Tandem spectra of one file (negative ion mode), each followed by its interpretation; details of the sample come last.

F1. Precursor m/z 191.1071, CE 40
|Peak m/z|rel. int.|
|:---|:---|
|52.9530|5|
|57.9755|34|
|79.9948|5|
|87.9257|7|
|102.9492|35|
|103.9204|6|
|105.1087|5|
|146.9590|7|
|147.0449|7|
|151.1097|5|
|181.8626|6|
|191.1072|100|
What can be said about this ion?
Tentative composition C12H15O2-. The spectrum may be mixed. Observed at 725 s.

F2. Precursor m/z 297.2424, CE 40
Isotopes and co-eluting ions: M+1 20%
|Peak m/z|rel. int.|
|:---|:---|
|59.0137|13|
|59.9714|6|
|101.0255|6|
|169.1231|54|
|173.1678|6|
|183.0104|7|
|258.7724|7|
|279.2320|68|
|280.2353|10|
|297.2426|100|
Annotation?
Precursor loses H2O to 279.2320. Fragment formulas: 279.2320 C18H31O2-, 169.1231 C10H17O2-. A weak lead: FA 18:1;O, C18H34O3, [M-H]-. Observed at 725 s.

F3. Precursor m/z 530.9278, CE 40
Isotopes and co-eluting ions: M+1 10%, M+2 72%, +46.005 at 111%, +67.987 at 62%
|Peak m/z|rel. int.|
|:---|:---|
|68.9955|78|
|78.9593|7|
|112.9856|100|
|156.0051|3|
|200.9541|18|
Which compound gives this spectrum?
Likely inorganic or metal-containing ion. Observed at 724 s.

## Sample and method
Source: Caenorhabditis elegans
Sample metadata: fraction: 4.5-5 min; method: negative mode; treatment: heat shock; fractionation: fraction 4.5-5 min
Dataset: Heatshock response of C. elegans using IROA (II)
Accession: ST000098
